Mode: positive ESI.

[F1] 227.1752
84.076 <31> 86.095 <591>(C5H12N+) 87.100 <51> 98.095 <91>(C6H12N+) 114.092 <131>(C6H12NO+) 126.088 <24> 154.156 <202> 159.092 <28> 181.096 <61> 182.156 <116> 183.093 <45> 188.113 <24> 199.179 <293>(C11H23N2O+) 227.175 <999>(precursor)
Assignment: Likely formula C12H22N2O2 ([M+H]+, ion C12H23N2O2+). Likely class: Carboxylic acids and derivatives. A better scan would help confirm this. Confidence 0.71. RT 169 s.
Chance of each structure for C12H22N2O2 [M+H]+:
Cyclo(L-leucyl-leucyl), CC(C)CC1NC(=O)C(CC(C)C)NC1=O 0.40
Cyclo-(Leu-Ile), CCC(C)C1N=C(O)C(CC(C)C)N=C1O 0.09
cyclo(L-isoleucyl-isoleucyl), CCC(C)C1NC(=O)C(C(C)CC)NC1=O 0.05
something else 0.46

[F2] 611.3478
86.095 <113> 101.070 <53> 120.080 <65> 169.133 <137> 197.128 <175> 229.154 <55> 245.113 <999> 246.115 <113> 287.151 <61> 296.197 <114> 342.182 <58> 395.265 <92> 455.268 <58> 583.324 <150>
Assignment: Low-mass fragments fit 101.070 C4H9N2O+, 86.095 C5H12N+. RT 171 s.

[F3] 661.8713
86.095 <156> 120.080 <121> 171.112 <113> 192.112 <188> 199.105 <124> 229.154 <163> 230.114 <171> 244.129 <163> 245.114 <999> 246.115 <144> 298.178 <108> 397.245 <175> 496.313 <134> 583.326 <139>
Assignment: Low-mass fragments fit 86.095 C5H12N+. Possible markers: 86.095 (leucine or isoleucine immonium). RT 171 s.

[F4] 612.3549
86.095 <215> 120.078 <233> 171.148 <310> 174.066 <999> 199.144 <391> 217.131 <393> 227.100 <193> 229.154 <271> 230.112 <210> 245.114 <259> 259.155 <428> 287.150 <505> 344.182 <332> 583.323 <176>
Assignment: Low-mass fragments fit 86.095 C5H12N+. Possible markers: 86.095 (leucine or isoleucine immonium). RT 174 s.

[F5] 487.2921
86.096 <63>(C5H12N+) 105.067 <96> 120.081 <74>(C8H10N+) 132.080 <414>(C9H10N+) 188.143 <565>(C13H18N+) 215.138 <999>(C10H19N2O3+) 216.140 <122> 229.131 <141> 245.166 <197>(C15H21N2O+) 273.159 <430>(C16H21N2O2+) 274.163 <102> 374.208 <501> 375.208 <132> 487.293 <416>(precursor)
Assignment: Likely formula C26H38N4O5 ([M+H]+, ion C26H39N4O5+). Confidence 0.76. RT 177 s.

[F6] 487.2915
116.069 <67> 132.080 <236>(C9H10N+) 188.143 <288>(C13H18N+) 215.138 <999>(C10H19N2O3+) 216.141 <127> 229.132 <75>(C14H17N2O+) 229.155 <79>(C11H21N2O3+) 245.164 <151>(C15H21N2O+) 272.160 <65>(C12H22N3O4+) 273.159 <525>(C16H21N2O2+) 274.160 <57> 374.208 <391> 375.209 <103> 487.291 <413>(precursor)
Assignment: Likely formula C26H38N4O5 ([M+H]+, ion C26H39N4O5+). Confidence 0.76. RT 178 s.

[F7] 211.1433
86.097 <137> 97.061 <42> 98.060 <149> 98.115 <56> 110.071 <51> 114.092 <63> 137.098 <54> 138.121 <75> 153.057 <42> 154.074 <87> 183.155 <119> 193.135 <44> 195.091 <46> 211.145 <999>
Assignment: Best ion formula, uncertain: C11H19N2O2+. RT 182 s.

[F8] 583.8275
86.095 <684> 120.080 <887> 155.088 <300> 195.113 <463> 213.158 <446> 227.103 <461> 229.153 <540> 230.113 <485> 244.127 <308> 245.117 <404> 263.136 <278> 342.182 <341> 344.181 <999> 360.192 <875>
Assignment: Low-mass fragments fit 86.095 C5H12N+. Possible markers: 86.095 (leucine or isoleucine immonium). RT 183 s.

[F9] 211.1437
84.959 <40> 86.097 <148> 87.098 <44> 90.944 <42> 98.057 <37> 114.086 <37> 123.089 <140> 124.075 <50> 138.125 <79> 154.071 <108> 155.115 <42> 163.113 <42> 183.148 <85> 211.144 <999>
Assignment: Best ion formula, uncertain: C11H19N2O2+. RT 183 s.

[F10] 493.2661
124.075 <58>(C7H10NO+) 138.055 <61>(C7H8NO2+) 194.117 <999>(C11H16NO2+) 195.120 <110> 215.138 <54>(C10H19N2O3+) 223.144 <425>(C12H19N2O2+) 224.147 <86> 269.149 <78>(C13H21N2O4+) 279.134 <437>(C14H19N2O4+) 280.137 <60> 348.193 <150> 376.186 <157>(C19H26N3O5+) 447.262 <71>(C23H35N4O5+) 493.265 <115>(precursor)
Assignment: Likely formula C24H36N4O7 ([M+H]+, ion C24H37N4O7+). Confidence 0.87. RT 184 s.

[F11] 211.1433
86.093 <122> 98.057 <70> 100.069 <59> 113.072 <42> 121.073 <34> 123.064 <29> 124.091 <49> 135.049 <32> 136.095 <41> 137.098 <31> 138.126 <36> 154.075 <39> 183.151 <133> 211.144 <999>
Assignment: Ion formula C11H19N2O2+; adduct and structure open. RT 184 s.

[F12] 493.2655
124.077 <55>(C7H10NO+) 194.117 <999>(C11H16NO2+) 195.118 <81> 215.138 <110>(C10H19N2O3+) 223.144 <467>(C12H19N2O2+) 229.156 <48> 251.139 <111>(C13H19N2O3+) 269.149 <76>(C13H21N2O4+) 279.134 <553>(C14H19N2O4+) 280.134 <95> 348.190 <189>(C18H26N3O4+) 376.187 <205>(C19H26N3O5+) 447.260 <73>(C23H35N4O5+) 493.267 <83>(precursor)
Assignment: Likely formula C24H36N4O7 ([M+H]+, ion C24H37N4O7+). Confidence 0.87. RT 186 s.

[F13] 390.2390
117.060 <49> 120.079 <308> 129.067 <55>(C5H9N2O2+) 130.063 <117> 132.081 <499>(C9H10N+) 133.082 <54> 188.143 <999>(C13H18N+) 189.146 <98> 231.149 <111>(C14H19N2O+) 245.166 <318>(C15H21N2O+) 273.158 <293>(C16H21N2O2+) 277.154 <972>(C15H21N2O3+) 278.157 <140> 390.238 <516>(precursor)
Assignment: Best ion formula, uncertain: C21H32N3O4+. Confidence 0.78. RT 187 s.

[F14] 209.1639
98.058 <235>(C5H8NO+) 115.110 <999>(C7H15O+) 117.070 <93>(C9H9+) 130.079 <87> 133.067 <184> 142.080 <93> 149.012 <103> 149.055 <87> 153.100 <274> 162.089 <139> 173.157 <97> 191.162 <377> 192.156 <93> 209.163 <877>(precursor)
Assignment: Likely formula C12H20N2O ([M+H]+, ion C12H21N2O+). A better scan would help confirm this. Confidence 0.81. RT 187 s.
Chance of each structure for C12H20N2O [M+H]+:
Cc1cc(N(C)CC(C)C)c(CO)cn1 0.08
[4-[butyl(methyl)amino]-6-methyl-3-pyridinyl]methanol, CCCCN(C)c1cc(C)ncc1CO 0.03
something else 0.89

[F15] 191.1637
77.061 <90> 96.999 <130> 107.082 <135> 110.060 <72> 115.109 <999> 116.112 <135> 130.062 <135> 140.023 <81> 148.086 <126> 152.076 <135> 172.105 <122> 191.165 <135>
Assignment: Ion formula C10H23O3+; adduct and structure open. A better scan would help confirm this. Some main peaks are unassigned, so the spectrum may be mixed. RT 187 s.

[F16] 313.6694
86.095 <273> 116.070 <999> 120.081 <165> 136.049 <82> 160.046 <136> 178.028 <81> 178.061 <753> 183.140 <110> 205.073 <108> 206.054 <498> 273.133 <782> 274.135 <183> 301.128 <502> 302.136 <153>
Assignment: Low-mass fragments fit 86.095 C5H12N+. Possible markers: 86.095 (leucine or isoleucine immonium). RT 191 s.

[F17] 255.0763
111.078 <86> 128.039 <73> 154.068 <210> 155.058 <86> 181.075 <719>(C12H9N2+) 181.105 <78> 182.079 <83> 209.052 <78> 213.152 <75> 227.010 <75> 227.079 <794>(C13H11N2O2+) 237.064 <97>(C14H9N2O2+) 238.072 <121> 255.078 <999>(precursor)
Assignment: Likely formula C14H10N2O3 ([M+H]+, ion C14H11N2O3+). Confidence 0.84. RT 192 s.

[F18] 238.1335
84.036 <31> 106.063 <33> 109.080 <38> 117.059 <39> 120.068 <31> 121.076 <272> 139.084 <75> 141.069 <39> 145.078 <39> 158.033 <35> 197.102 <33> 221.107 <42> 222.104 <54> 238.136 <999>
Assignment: Formula candidates: C15H16N3+, score 0.74. The first would be C15H15N3 as [M+H]+. Assuming C15H16N3+: main product ions: 222.104 C14H12N3+, 221.107 C15H13N2+, 141.069 C11H9+, 121.076 C7H9N2+. Neutral losses: NH3 to 221.107. RT 193 s.

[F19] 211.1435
86.079 <23> 86.096 <141>(C5H12N+) 98.059 <62>(C5H8NO+) 127.085 <21>(C6H11N2O+) 138.126 <36>(C9H16N+) 153.067 <17> 154.075 <71> 162.007 <21> 164.145 <29> 183.147 <59>(C10H19N2O+) 185.114 <33> 192.066 <20> 202.136 <21> 211.143 <999>(precursor)
Assignment: Tentatively Cyclo(proline-leucine), CC(C)CC1NC(=O)C2CCCN2C1=O or a related isomer (C11H18N2O2, [M+H]+). Confidence 0.59. RT 193 s.
Chance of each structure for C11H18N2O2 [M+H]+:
Cyclo(proline-leucine), CC(C)CC1NC(=O)C2CCCN2C1=O 0.59
CCCCC1NC(=O)C2CCCN2C1=O 0.03
something else 0.38

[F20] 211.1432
86.096 <122>(C5H12N+) 87.095 <20> 98.058 <69> 111.068 <22> 111.091 <22>(C6H11N2+) 114.092 <20>(C6H12NO+) 125.068 <20> 138.126 <40>(C9H16N+) 168.165 <22> 183.147 <103>(C10H19N2O+) 188.091 <34> 190.062 <19> 193.075 <21> 211.143 <999>(precursor)
Assignment: Tentatively Cyclo(proline-leucine), CC(C)CC1NC(=O)C2CCCN2C1=O or a related isomer (C11H18N2O2, [M+H]+). Confidence 0.63. RT 194 s.
Chance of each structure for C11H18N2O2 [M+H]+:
Cyclo(proline-leucine), CC(C)CC1NC(=O)C2CCCN2C1=O 0.43
CCCCC1NC(=O)C2CCCN2C1=O 0.09
something else 0.48

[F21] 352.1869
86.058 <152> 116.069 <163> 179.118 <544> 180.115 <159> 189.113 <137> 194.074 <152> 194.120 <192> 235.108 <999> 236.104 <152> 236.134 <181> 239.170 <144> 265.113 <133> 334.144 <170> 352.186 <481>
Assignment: Low-mass fragments fit 116.069 C5H10NO2+, 86.058 C4H8NO+. RT 196 s.

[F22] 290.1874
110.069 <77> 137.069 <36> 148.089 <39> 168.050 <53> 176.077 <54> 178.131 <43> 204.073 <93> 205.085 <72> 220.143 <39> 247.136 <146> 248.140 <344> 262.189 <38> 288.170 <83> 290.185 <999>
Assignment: Ion formula C16H24N3O2+; adduct and structure open. RT 197 s.

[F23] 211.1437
86.095 <179>(C5H12N+) 96.043 <24>(C5H6NO+) 98.056 <37> 114.091 <32>(C6H12NO+) 154.074 <53> 167.059 <25> 171.082 <26> 183.148 <78>(C10H19N2O+) 185.170 <25> 187.084 <25> 189.072 <27> 194.124 <29> 209.132 <26> 211.144 <999>(precursor)
Assignment: Best ion formula, uncertain: C11H19N2O2+. Likely class: Carboxylic acids and derivatives. Confidence 0.63. RT 197 s.

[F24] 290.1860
116.065 <37> 135.052 <33> 136.084 <40> 164.081 <54>(C8H10N3O+) 168.053 <73> 176.082 <73>(C9H10N3O+) 176.118 <34>(C10H14N3+) 204.073 <84> 205.087 <70> 247.134 <112> 248.139 <424>(C13H18N3O2+) 249.140 <98> 288.168 <34> 290.186 <999>(precursor)
Assignment: Best ion formula, uncertain: C16H24N3O2+. A better scan would help confirm this. Confidence 0.72. RT 197 s.

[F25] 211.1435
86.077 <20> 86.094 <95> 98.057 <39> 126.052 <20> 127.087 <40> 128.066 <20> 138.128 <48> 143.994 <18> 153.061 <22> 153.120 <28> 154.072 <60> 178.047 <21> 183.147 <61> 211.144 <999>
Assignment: Best ion formula, uncertain: C11H19N2O2+. RT 198 s.

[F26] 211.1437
86.057 <35> 86.095 <318>(C5H12N+) 98.059 <86>(C5H8NO+) 99.091 <35>(C5H11N2+) 112.077 <52>(C6H10NO+) 114.088 <93> 138.128 <56>(C9H16N+) 143.991 <37> 149.062 <37> 153.064 <59>(C7H9N2O2+) 168.142 <42> 177.102 <52>(C10H13N2O+) 183.150 <96>(C10H19N2O+) 211.143 <999>(precursor)
Assignment: Tentatively Cyclo(proline-leucine), CC(C)CC1NC(=O)C2CCCN2C1=O or a related isomer (C11H18N2O2, [M+H]+). Confidence 0.52. RT 199 s.
Chance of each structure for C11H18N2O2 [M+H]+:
Cyclo(proline-leucine), CC(C)CC1NC(=O)C2CCCN2C1=O 0.34
something else 0.66

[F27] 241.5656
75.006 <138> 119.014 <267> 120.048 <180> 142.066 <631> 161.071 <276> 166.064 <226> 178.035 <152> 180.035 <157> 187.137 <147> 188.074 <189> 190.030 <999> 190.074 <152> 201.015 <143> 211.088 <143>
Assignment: Unassigned. RT 203 s.

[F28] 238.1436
86.079 <102> 94.066 <93>(C6H8N+) 121.087 <89>(C5H13O3+) 135.113 <63> 136.115 <258> 137.093 <63> 148.080 <267> 149.064 <89> 178.122 <804>(C11H16NO+) 183.052 <89> 201.012 <68> 204.083 <72> 225.125 <89> 238.144 <999>(precursor)
Assignment: Likely formula C13H19NO3 ([M+H]+, ion C13H20NO3+). A better scan would help confirm this. Confidence 0.79. RT 209 s.

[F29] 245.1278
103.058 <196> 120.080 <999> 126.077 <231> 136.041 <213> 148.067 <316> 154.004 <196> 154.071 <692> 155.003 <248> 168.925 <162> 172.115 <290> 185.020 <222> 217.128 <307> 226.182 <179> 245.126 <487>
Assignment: Ion formula C14H17N2O2+; adduct and structure open. RT 215 s.

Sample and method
Organism: Raoultella ornithinolytica
Acquired on: maXis 4G
Material: culture supernatant
Extract: solid-phase extraction, methanol eluate
Medium: tryptic soy broth
Data set: AMG Bloom Attack
MassIVE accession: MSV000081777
